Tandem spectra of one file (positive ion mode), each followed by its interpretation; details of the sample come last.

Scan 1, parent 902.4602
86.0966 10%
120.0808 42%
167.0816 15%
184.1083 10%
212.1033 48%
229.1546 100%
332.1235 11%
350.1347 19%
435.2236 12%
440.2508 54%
Ion formula probably C42H64N9O13+. RT = 165 s.
Peaks: 86.0966 C5H12N+ | 120.0808 C8H10N+ | 167.0816 C8H11N2O2+ | 184.1083 C8H14N3O2+ | 212.1033 C9H14N3O3+ | 229.1546 C11H21N2O3+ | 332.1235 C16H18N3O5+ | 350.1347 C16H20N3O6+

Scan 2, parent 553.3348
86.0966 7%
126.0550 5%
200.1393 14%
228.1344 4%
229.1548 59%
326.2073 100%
Tentatively CCC(C)C(NC(=O)C(N)CC(N)=O)C(=O)N1CCCC1C(=O)N1CCCC1C(=O)NC(CC(C)C)C(=O)O or a related isomer (C26H44N6O7, [M+H]+). Likely class: Polypeptides. RT = 149 s.
Peaks: 86.0966 C5H12N+ | 126.0550 C6H8NO2+ | 200.1393 C9H18N3O2+ | 228.1344 C10H18N3O3+ | 229.1548 C11H21N2O3+ | 326.2073 C16H28N3O4+
Chance of each structure for C26H44N6O7 [M+H]+: CCC(C)C(NC(=O)C(N)CC(N)=O)C(=O)N1CCCC1C(=O)N1CCCC1C(=O)NC(CC(C)C)C(=O)O 0.30 | CCC(C)C(NC(=O)C1CCCN1C(=O)C1CCCN1C(=O)C(NC(=O)C(N)CC(N)=O)C(C)CC)C(=O)O (in silico) 0.10 | not listed 0.60

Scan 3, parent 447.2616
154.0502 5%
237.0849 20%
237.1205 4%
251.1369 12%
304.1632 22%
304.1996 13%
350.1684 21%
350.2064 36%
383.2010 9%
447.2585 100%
Small ions: 154.0502 C7H8NO3+. No confident formula. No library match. RT = 139 s

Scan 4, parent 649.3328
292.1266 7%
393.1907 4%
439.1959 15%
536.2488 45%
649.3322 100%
Tentatively Isoleucine, L-prolyl-phenylalanyl-prolylglycyl-prolyl-, CCC(C)C(NC(=O)C1CCCN1C(=O)CNC(=O)C1CCCN1C(=O)C(Cc1ccccc1)NC(=O)C1CCCN1)C(=O)O or a related isomer (C32H46N6O7, [M+Na]+). Likely class: Polypeptides. RT = 168 s.
Peaks: 292.1266 C12H19N3NaO4+ | 439.1959 C21H28N4NaO5+ | 649.3322 C32H46N6NaO7+ precursor
Chance of each structure for C32H46N6O7 [M+Na]+: Isoleucine, L-prolyl-phenylalanyl-prolylglycyl-prolyl-, CCC(C)C(NC(=O)C1CCCN1C(=O)CNC(=O)C1CCCN1C(=O)C(Cc1ccccc1)NC(=O)C1CCCN1)C(=O)O 0.70 | CC(C)CC(NC(=O)C1CCCN1C(=O)CNC(=O)C1CCCN1C(=O)C(Cc1ccccc1)NC(=O)C1CCCN1)C(=O)O (in silico) 0.03 | not listed 0.27

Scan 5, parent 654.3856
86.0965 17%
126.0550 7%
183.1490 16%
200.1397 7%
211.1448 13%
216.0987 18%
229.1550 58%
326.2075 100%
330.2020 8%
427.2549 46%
Tentatively CCC(C)C(NC(=O)C(N)CC(N)=O)C(=O)N1CCCC1C(=O)N1CCCC1C(=O)NC(CC(C)C)C(=O)NC(C(=O)O)C(C)O or a related isomer (C30H51N7O9, [M+H]+). Likely class: Polypeptides. RT = 152 s.
Peaks: 86.0965 C5H12N+ | 126.0550 C6H8NO2+ | 183.1490 C10H19N2O+ | 200.1397 C9H18N3O2+ | 211.1448 C11H19N2O2+ | 229.1550 C11H21N2O3+ | 326.2075 C16H28N3O4+ | 330.2020 C15H28N3O5+ | 427.2549 C20H35N4O6+
Chance of each structure for C30H51N7O9 [M+H]+: CCC(C)C(NC(=O)C(N)CC(N)=O)C(=O)N1CCCC1C(=O)N1CCCC1C(=O)NC(CC(C)C)C(=O)NC(C(=O)O)C(C)O 0.17 | CC(C)CC(NC(=O)C1CCCN1C(=O)C1CCCN1C(=O)C(CC(C)C)NC(=O)C(N)CC(N)=O)C(=O)NC(C(=O)O)C(C)O 0.06 | not listed 0.77

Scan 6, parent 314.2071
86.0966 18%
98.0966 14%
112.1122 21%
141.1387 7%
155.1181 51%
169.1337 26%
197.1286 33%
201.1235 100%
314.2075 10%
Likely formula C15H27N3O4 ([M+H]+, ion C15H28N3O4+). Likely class: Carboxylic acids and derivatives. RT = 127 s.
Peaks: 86.0966 C5H12N+ | 98.0966 C6H12N+ | 112.1122 C7H14N+ | 141.1387 C8H17N2+ (loss of C7H11NO4) | 155.1181 C8H15N2O+ (loss of C7H13NO3) | 169.1337 C9H17N2O+ (loss of C6H11NO3) | 197.1286 C10H17N2O2+ (loss of C5H11NO2) | 201.1235 C9H17N2O3+ (loss of C6H11NO) | 314.2075 C15H28N3O4+ precursor

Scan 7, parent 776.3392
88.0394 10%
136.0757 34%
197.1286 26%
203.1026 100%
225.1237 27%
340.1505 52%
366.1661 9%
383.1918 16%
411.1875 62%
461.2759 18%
Small ions: 136.0757 C8H10NO+, 88.0394 C3H6NO2+. Often a marker: 136.0757 (tyrosine immonium); isomers are possible. No confident formula. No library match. RT = 144 s

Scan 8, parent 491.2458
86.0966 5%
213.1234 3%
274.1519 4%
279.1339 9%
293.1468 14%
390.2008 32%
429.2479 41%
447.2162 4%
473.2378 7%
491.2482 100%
Small ions: 86.0966 C5H12N+. Candidate ion formulas, none certain: C22H36N4NaO7+, score 0.09. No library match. RT = 135 s

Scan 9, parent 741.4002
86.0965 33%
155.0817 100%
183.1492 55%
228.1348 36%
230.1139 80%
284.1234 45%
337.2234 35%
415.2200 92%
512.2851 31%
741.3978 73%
Small ions: 155.0817 C7H11N2O2+, 86.0965 C5H12N+. Often a marker: 86.0965 (leucine or isoleucine immonium); isomers are possible. No confident formula. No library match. RT = 152 s

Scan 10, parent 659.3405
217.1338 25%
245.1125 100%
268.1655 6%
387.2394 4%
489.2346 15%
Likely CC(NC(=O)C(N)C(C)C)C(=O)N1CCCC1C(=O)NC(Cc1ccccc1)C(=O)N1CCCC1C(=O)NC(CCC(=O)O)C(=O)O or a close isomer (C32H46N6O9, [M+H]+). Likely class: Carboxylic acids and derivatives. RT = 141 s.
Peaks: 217.1338 C13H17N2O+ | 245.1125 C10H17N2O5+ | 268.1655 C13H22N3O3+ | 489.2346 C24H33N4O7+ (loss of C8H14N2O2)
Chance of each structure for C32H46N6O9 [M+H]+: CC(NC(=O)C(N)C(C)C)C(=O)N1CCCC1C(=O)NC(Cc1ccccc1)C(=O)N1CCCC1C(=O)NC(CCC(=O)O)C(=O)O 0.79 | not listed 0.21

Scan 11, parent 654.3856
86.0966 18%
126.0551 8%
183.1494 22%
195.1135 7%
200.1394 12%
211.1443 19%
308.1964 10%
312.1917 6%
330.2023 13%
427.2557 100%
Tentatively CCC(C)C(NC(=O)C(N)CC(N)=O)C(=O)N1CCCC1C(=O)N1CCCC1C(=O)NC(CC(C)C)C(=O)NC(C(=O)O)C(C)O or a related isomer (C30H51N7O9, [M+H]+). Likely class: Polypeptides. RT = 140 s.
Peaks: 86.0966 C5H12N+ | 126.0551 C6H8NO2+ | 183.1494 C10H19N2O+ | 195.1135 C10H15N2O2+ | 200.1394 C9H18N3O2+ | 211.1443 C11H19N2O2+ | 308.1964 C16H26N3O3+ | 312.1917 C15H26N3O4+ | 330.2023 C15H28N3O5+ | 427.2557 C20H35N4O6+
Chance of each structure for C30H51N7O9 [M+H]+: CCC(C)C(NC(=O)C(N)CC(N)=O)C(=O)N1CCCC1C(=O)N1CCCC1C(=O)NC(CC(C)C)C(=O)NC(C(=O)O)C(C)O 0.50 | CC(C)CC(NC(=O)C1CCCN1C(=O)C1CCCN1C(=O)C(CC(C)C)NC(=O)C(N)CC(N)=O)C(=O)NC(C(=O)O)C(C)O 0.06 | CCC(C)C(NC(=O)C1CCCN1C(=O)C1CCCN1C(=O)C(NC(=O)C(N)CC(N)=O)C(C)CC)C(=O)NC(C(=O)O)C(C)O (in silico) 0.03 | not listed 0.41

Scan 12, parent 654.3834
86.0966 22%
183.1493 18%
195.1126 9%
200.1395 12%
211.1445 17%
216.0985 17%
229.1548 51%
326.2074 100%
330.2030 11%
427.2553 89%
Tentatively CCC(C)C(NC(=O)C(N)CC(N)=O)C(=O)N1CCCC1C(=O)N1CCCC1C(=O)NC(CC(C)C)C(=O)NC(C(=O)O)C(C)O or a related isomer (C30H51N7O9, [M+H]+). RT = 151 s.
Peaks: 86.0966 C5H12N+ | 183.1493 C10H19N2O+ | 195.1126 C10H15N2O2+ | 200.1395 C9H18N3O2+ | 211.1445 C11H19N2O2+ | 229.1548 C11H21N2O3+ | 326.2074 C16H28N3O4+ | 427.2553 C20H35N4O6+
Chance of each structure for C30H51N7O9 [M+H]+: CCC(C)C(NC(=O)C(N)CC(N)=O)C(=O)N1CCCC1C(=O)N1CCCC1C(=O)NC(CC(C)C)C(=O)NC(C(=O)O)C(C)O 0.17 | CC(C)CC(NC(=O)C1CCCN1C(=O)C1CCCN1C(=O)C(CC(C)C)NC(=O)C(N)CC(N)=O)C(=O)NC(C(=O)O)C(C)O 0.06 | not listed 0.77

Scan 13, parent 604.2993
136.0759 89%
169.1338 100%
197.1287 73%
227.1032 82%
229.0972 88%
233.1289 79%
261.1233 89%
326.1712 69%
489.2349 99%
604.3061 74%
Small ions: 169.1338 C9H17N2O+, 136.0759 C8H10NO+. Often a marker: 136.0759 (tyrosine immonium); isomers are possible. Candidate ion formulas, none certain: C32H43N3NaO7+, score 0.10. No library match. RT = 126 s

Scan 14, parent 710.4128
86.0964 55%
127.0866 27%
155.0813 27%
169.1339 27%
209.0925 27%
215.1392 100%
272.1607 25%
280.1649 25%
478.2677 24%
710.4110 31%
Small ions: 169.1339 C9H17N2O+, 155.0813 C7H11N2O2+, 127.0866 C6H11N2O+, 86.0964 C5H12N+. Often a marker: 86.0964 (leucine or isoleucine immonium); isomers are possible. No confident formula. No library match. RT = 153 s

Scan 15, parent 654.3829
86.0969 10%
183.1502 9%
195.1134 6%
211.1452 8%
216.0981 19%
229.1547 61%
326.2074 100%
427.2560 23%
Tentatively CCC(C)C(NC(=O)C(N)CC(N)=O)C(=O)N1CCCC1C(=O)N1CCCC1C(=O)NC(CC(C)C)C(=O)NC(C(=O)O)C(C)O or a related isomer (C30H51N7O9, [M+H]+). Likely class: Polypeptides. RT = 152 s.
Peaks: 86.0969 C5H12N+ | 183.1502 C10H19N2O+ | 195.1134 C10H15N2O2+ | 211.1452 C11H19N2O2+ | 216.0981 C8H14N3O4+ | 229.1547 C11H21N2O3+ | 326.2074 C16H28N3O4+ | 427.2560 C20H35N4O6+
Chance of each structure for C30H51N7O9 [M+H]+: CCC(C)C(NC(=O)C(N)CC(N)=O)C(=O)N1CCCC1C(=O)N1CCCC1C(=O)NC(CC(C)C)C(=O)NC(C(=O)O)C(C)O 0.17 | CC(C)CC(NC(=O)C1CCCN1C(=O)C1CCCN1C(=O)C(CC(C)C)NC(=O)C(N)CC(N)=O)C(=O)NC(C(=O)O)C(C)O 0.06 | not listed 0.77

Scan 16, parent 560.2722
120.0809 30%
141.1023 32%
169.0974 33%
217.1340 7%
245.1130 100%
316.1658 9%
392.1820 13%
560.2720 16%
Likely CC(N)C(=O)N1CCCC1C(=O)NC(Cc1ccccc1)C(=O)N1CCCC1C(=O)NC(CCC(=O)O)C(=O)O or a close isomer (C27H37N5O8, [M+H]+). Likely class: Polypeptides. RT = 128 s.
Peaks: 120.0809 C8H10N+ | 141.1023 C7H13N2O+ | 169.0974 C8H13N2O2+ | 217.1340 C13H17N2O+ | 245.1130 C10H17N2O5+ | 316.1658 C17H22N3O3+ | 392.1820 C19H26N3O6+ (loss of C8H12N2O2) | 560.2720 C27H38N5O8+ precursor
Chance of each structure for C27H37N5O8 [M+H]+: CC(N)C(=O)N1CCCC1C(=O)NC(Cc1ccccc1)C(=O)N1CCCC1C(=O)NC(CCC(=O)O)C(=O)O 0.77 | not listed 0.23

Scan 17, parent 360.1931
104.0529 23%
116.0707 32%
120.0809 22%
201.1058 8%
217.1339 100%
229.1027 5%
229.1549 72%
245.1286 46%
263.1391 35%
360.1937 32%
Likely Pro-Phe-Pro, O=C(NC(Cc1ccccc1)C(=O)N1CCCC1C(=O)O)C1CCCN1 or a close isomer (C19H25N3O4, [M+H]+). Likely class: Polypeptides. RT = 128 s.
Peaks: 116.0707 C5H10NO2+ | 120.0809 C8H10N+ | 217.1339 C13H17N2O+ (loss of C6H9NO3) | 229.1549 C11H21N2O3+ (loss of C8H5NO) | 245.1286 C14H17N2O2+ (loss of C5H9NO2) | 263.1391 C14H19N2O3+ (loss of C5H7NO) | 360.1937 C19H26N3O4+ precursor
Chance of each structure for C19H25N3O4 [M+H]+: Pro-Phe-Pro, O=C(NC(Cc1ccccc1)C(=O)N1CCCC1C(=O)O)C1CCCN1 0.74 | Phe-Pro-Pro, NC(Cc1ccccc1)C(=O)N1CCCC1C(=O)N1CCCC1C(=O)O 0.08 | not listed 0.18

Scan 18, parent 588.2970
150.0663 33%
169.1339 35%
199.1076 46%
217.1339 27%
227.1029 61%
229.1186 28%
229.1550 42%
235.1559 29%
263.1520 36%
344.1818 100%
Small ions: 169.1339 C9H17N2O+. No confident formula. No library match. RT = 157 s

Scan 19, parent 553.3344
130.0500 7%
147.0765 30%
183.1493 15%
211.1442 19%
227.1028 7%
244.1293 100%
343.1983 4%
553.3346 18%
Tentatively CC(C)CC(N)C(=O)N1CCCC1C(=O)NC(C(=O)N1CCCC1C(=O)NC(CCC(N)=O)C(=O)O)C(C)C or a related isomer (C26H44N6O7, [M+H]+). RT = 120 s.
Peaks: 130.0500 C5H8NO3+ | 147.0765 C5H11N2O3+ | 183.1493 C10H19N2O+ | 211.1442 C11H19N2O2+ | 227.1028 C10H15N2O4+ | 244.1293 C10H18N3O4+ | 343.1983 C15H27N4O5+ | 553.3346 C26H45N6O7+ precursor
Chance of each structure for C26H44N6O7 [M+H]+: CC(C)CC(N)C(=O)N1CCCC1C(=O)NC(C(=O)N1CCCC1C(=O)NC(CCC(N)=O)C(=O)O)C(C)C 0.54 | CCC(C)C(N)C(=O)N1CCCC1C(=O)NC(C(=O)N1CCCC1C(=O)NC(CCC(N)=O)C(=O)O)C(C)C (in silico) 0.07 | not listed 0.39

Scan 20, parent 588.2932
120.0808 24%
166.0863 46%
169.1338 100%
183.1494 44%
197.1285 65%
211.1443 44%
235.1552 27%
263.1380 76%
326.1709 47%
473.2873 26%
Small ions: 169.1338 C9H17N2O+, 120.0808 C8H10N+. Often a marker: 120.0808 (phenylalanine immonium); isomers are possible. No confident formula. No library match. RT = 149 s

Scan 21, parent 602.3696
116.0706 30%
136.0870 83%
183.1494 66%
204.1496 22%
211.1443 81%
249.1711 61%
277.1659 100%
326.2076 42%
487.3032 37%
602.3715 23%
Small ions: 136.0870 C7H10N3+, 116.0706 C5H10NO2+. No confident formula. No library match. RT = 150 s

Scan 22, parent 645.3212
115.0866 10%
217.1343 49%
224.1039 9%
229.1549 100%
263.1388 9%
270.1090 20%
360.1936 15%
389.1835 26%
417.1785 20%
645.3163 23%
Small ions: 115.0866 C5H11N2O+. No confident formula. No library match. RT = 173 s

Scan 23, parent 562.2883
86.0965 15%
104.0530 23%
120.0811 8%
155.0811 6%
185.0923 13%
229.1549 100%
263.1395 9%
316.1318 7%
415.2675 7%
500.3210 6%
Likely formula C24H43N5O8S ([M+H]+, ion C24H44N5O8S+). RT = 144 s.
Peaks: 86.0965 C5H12N+ | 104.0530 C4H10NS+ | 120.0811 C8H10N+ | 155.0811 C7H11N2O2+ | 185.0923 C8H13N2O3+ | 229.1549 C11H21N2O3+ | 263.1395 C14H19N2O3+ | 316.1318 C13H22N3O4S+

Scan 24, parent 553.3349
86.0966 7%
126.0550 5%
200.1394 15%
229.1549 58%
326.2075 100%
Tentatively CCC(C)C(NC(=O)C(N)CC(N)=O)C(=O)N1CCCC1C(=O)N1CCCC1C(=O)NC(CC(C)C)C(=O)O or a related isomer (C26H44N6O7, [M+H]+). Likely class: Polypeptides. RT = 162 s.
Peaks: 86.0966 C5H12N+ | 126.0550 C6H8NO2+ | 200.1394 C9H18N3O2+ | 229.1549 C11H21N2O3+ | 326.2075 C16H28N3O4+
Chance of each structure for C26H44N6O7 [M+H]+: CCC(C)C(NC(=O)C(N)CC(N)=O)C(=O)N1CCCC1C(=O)N1CCCC1C(=O)NC(CC(C)C)C(=O)O 0.30 | CCC(C)C(NC(=O)C1CCCN1C(=O)C1CCCN1C(=O)C(NC(=O)C(N)CC(N)=O)C(C)CC)C(=O)O (in silico) 0.10 | not listed 0.60

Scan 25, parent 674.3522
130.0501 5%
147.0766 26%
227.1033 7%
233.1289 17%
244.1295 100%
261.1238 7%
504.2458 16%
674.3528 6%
Tentatively CC(N)C(=O)NC(C(=O)N1CCCC1C(=O)NC(Cc1ccc(O)cc1)C(=O)N1CCCC1C(=O)NC(CCC(N)=O)C(=O)O)C(C)C or a related isomer (C32H47N7O9, [M+H]+). RT = 125 s.
Peaks: 130.0501 C5H8NO3+ | 147.0766 C5H11N2O3+ | 233.1289 C13H17N2O2+ | 244.1295 C10H18N3O4+ | 261.1238 C14H17N2O3+ | 504.2458 C24H34N5O7+ (loss of C8H14N2O2) | 674.3528 C32H48N7O9+ precursor
Chance of each structure for C32H47N7O9 [M+H]+: CC(N)C(=O)NC(C(=O)N1CCCC1C(=O)NC(Cc1ccc(O)cc1)C(=O)N1CCCC1C(=O)NC(CCC(N)=O)C(=O)O)C(C)C 0.52 | not listed 0.48

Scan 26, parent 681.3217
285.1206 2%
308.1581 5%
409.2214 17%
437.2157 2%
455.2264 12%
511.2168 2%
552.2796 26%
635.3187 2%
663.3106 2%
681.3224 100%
Tentatively CC(NC(=O)C(N)C(C)C)C(=O)N1CCCC1C(=O)NC(Cc1ccccc1)C(=O)N1CCCC1C(=O)NC(CCC(=O)O)C(=O)O or a related isomer (C32H46N6O9, [M+Na]+). RT = 142 s.
Peaks: 308.1581 C13H23N3NaO4+ | 552.2796 C27H39N5NaO6+ (loss of C5H7NO3) | 635.3187 C31H44N6NaO7+ (loss of CH2O2) | 663.3106 C32H44N6NaO8+ (loss of H2O) | 681.3224 C32H46N6NaO9+ precursor
Chance of each structure for C32H46N6O9 [M+Na]+: CC(NC(=O)C(N)C(C)C)C(=O)N1CCCC1C(=O)NC(Cc1ccccc1)C(=O)N1CCCC1C(=O)NC(CCC(=O)O)C(=O)O 0.35 | not listed 0.65

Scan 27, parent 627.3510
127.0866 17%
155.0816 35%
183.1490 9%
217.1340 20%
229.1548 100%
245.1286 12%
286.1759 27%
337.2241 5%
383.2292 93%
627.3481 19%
Likely Isoleucine, L-prolyl-phenylalanyl-prolylglycyl-prolyl-, CCC(C)C(NC(=O)C1CCCN1C(=O)CNC(=O)C1CCCN1C(=O)C(Cc1ccccc1)NC(=O)C1CCCN1)C(=O)O or a close isomer (C32H46N6O7, [M+H]+). RT = 168 s.
Peaks: 127.0866 C6H11N2O+ | 155.0816 C7H11N2O2+ | 183.1490 C10H19N2O+ | 217.1340 C13H17N2O+ | 229.1548 C11H21N2O3+ | 245.1286 C14H17N2O2+ | 286.1759 C13H24N3O4+ | 337.2241 C17H29N4O3+ | 383.2292 C18H31N4O5+ | 627.3481 C32H47N6O7+ precursor
Chance of each structure for C32H46N6O7 [M+H]+: Isoleucine, L-prolyl-phenylalanyl-prolylglycyl-prolyl-, CCC(C)C(NC(=O)C1CCCN1C(=O)CNC(=O)C1CCCN1C(=O)C(Cc1ccccc1)NC(=O)C1CCCN1)C(=O)O 0.72 | CC(C)CC(NC(=O)C1CCCN1C(=O)CNC(=O)C1CCCN1C(=O)C(Cc1ccccc1)NC(=O)C1CCCN1)C(=O)O (in silico) 0.03 | not listed 0.25

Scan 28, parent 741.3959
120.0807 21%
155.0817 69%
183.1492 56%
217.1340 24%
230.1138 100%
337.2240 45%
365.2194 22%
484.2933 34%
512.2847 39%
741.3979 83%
Small ions: 155.0817 C7H11N2O2+, 120.0807 C8H10N+. Often a marker: 120.0807 (phenylalanine immonium); isomers are possible. No confident formula. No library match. RT = 158 s

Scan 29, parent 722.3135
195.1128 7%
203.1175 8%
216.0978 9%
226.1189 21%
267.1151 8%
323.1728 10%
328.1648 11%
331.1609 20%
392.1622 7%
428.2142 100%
Ion formula probably C32H48N7O10S+. RT = 122 s.
Peaks: 195.1128 C10H15N2O2+ | 203.1175 C12H15N2O+ | 216.0978 C8H14N3O4+ | 226.1189 C10H16N3O3+ | 428.2142 C18H30N5O7+
Chance of each structure for C32H47N7O10S [M+H]+: CS(=O)CCC(N)C(=O)NC(Cc1ccccc1)C(=O)N1CCCC1C(=O)N1CCCC1C(=O)NC(CCC(N)=O)C(=O)NC(CO)C(=O)O (in silico) 0.10 | not listed 0.90

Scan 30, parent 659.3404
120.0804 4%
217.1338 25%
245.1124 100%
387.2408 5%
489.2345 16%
Likely CC(NC(=O)C(N)C(C)C)C(=O)N1CCCC1C(=O)NC(Cc1ccccc1)C(=O)N1CCCC1C(=O)NC(CCC(=O)O)C(=O)O or a close isomer (C32H46N6O9, [M+H]+). RT = 147 s.
Peaks: 120.0804 C8H10N+ | 217.1338 C13H17N2O+ | 489.2345 C24H33N4O7+ (loss of C8H14N2O2)
Chance of each structure for C32H46N6O9 [M+H]+: CC(NC(=O)C(N)C(C)C)C(=O)N1CCCC1C(=O)NC(Cc1ccccc1)C(=O)N1CCCC1C(=O)NC(CCC(=O)O)C(=O)O 0.79 | not listed 0.21

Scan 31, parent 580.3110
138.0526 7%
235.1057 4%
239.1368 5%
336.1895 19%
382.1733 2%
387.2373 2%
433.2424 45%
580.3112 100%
Likely CC(C)C(N)C(=O)NC(C(=O)N1CCCC1C(=O)N1CCCC1C(=O)NC(Cc1ccccc1)C(=O)O)C(C)C or a close isomer (C29H43N5O6, [M+Na]+). RT = 165 s.
Peaks: 138.0526 C5H9NNaO2+ | 235.1057 C10H16N2NaO3+ | 239.1368 C10H20N2NaO3+ | 336.1895 C15H27N3NaO4+ | 387.2373 C19H32N4NaO3+ (loss of C10H11NO3) | 433.2424 C20H34N4NaO5+ (loss of C9H9NO) | 580.3112 C29H43N5NaO6+ precursor
Chance of each structure for C29H43N5O6 [M+Na]+: CC(C)C(N)C(=O)NC(C(=O)N1CCCC1C(=O)N1CCCC1C(=O)NC(Cc1ccccc1)C(=O)O)C(C)C 0.78 | not listed 0.22

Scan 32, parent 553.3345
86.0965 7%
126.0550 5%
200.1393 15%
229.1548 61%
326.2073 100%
Tentatively CCC(C)C(NC(=O)C(N)CC(N)=O)C(=O)N1CCCC1C(=O)N1CCCC1C(=O)NC(CC(C)C)C(=O)O or a related isomer (C26H44N6O7, [M+H]+). RT = 155 s.
Peaks: 86.0965 C5H12N+ | 126.0550 C6H8NO2+ | 200.1393 C9H18N3O2+ | 229.1548 C11H21N2O3+ | 326.2073 C16H28N3O4+
Chance of each structure for C26H44N6O7 [M+H]+: CCC(C)C(NC(=O)C(N)CC(N)=O)C(=O)N1CCCC1C(=O)N1CCCC1C(=O)NC(CC(C)C)C(=O)O 0.30 | CCC(C)C(NC(=O)C1CCCN1C(=O)C1CCCN1C(=O)C(NC(=O)C(N)CC(N)=O)C(C)CC)C(=O)O (in silico) 0.10 | not listed 0.60

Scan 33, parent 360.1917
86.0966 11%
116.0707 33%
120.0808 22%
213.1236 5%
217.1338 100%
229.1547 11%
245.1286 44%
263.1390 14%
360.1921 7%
Likely Pro-Phe-Pro, O=C(NC(Cc1ccccc1)C(=O)N1CCCC1C(=O)O)C1CCCN1 or a close isomer (C19H25N3O4, [M+H]+). Likely class: Polypeptides. RT = 133 s.
Peaks: 86.0966 C5H12N+ | 116.0707 C5H10NO2+ | 120.0808 C8H10N+ | 213.1236 C10H17N2O3+ (loss of C9H9NO) | 217.1338 C13H17N2O+ (loss of C6H9NO3) | 229.1547 C11H21N2O3+ (loss of C8H5NO) | 245.1286 C14H17N2O2+ (loss of C5H9NO2) | 263.1390 C14H19N2O3+ (loss of C5H7NO) | 360.1921 C19H26N3O4+ precursor
Chance of each structure for C19H25N3O4 [M+H]+: Pro-Phe-Pro, O=C(NC(Cc1ccccc1)C(=O)N1CCCC1C(=O)O)C1CCCN1 0.75 | Phe-Pro-Pro, NC(Cc1ccccc1)C(=O)N1CCCC1C(=O)N1CCCC1C(=O)O 0.08 | not listed 0.17

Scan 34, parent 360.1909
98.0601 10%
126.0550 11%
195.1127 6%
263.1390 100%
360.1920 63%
Tentatively Pro-Pro-Phe, O=C(O)C(Cc1ccccc1)NC(=O)C1CCCN1C(=O)C1CCCN1 or a related isomer (C19H25N3O4, [M+H]+). Likely class: Polypeptides. RT = 159 s.
Peaks: 98.0601 C5H8NO+ | 126.0550 C6H8NO2+ | 195.1127 C10H15N2O2+ (loss of C9H11NO2) | 263.1390 C14H19N2O3+ (loss of C5H7NO) | 360.1920 C19H26N3O4+ precursor
Chance of each structure for C19H25N3O4 [M+H]+: Pro-Pro-Phe, O=C(O)C(Cc1ccccc1)NC(=O)C1CCCN1C(=O)C1CCCN1 0.57 | Pro-Phe-Pro, O=C(NC(Cc1ccccc1)C(=O)N1CCCC1C(=O)O)C1CCCN1 0.09 | not listed 0.34

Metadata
Organism: Bacillus
Mass spectrometer: Q Exactive
Sample metadata: medium: M solid medium; strain: 6639; setting: 30 C incubation
Dataset: Bacillus 6639
Keywords: Bacillus 6639
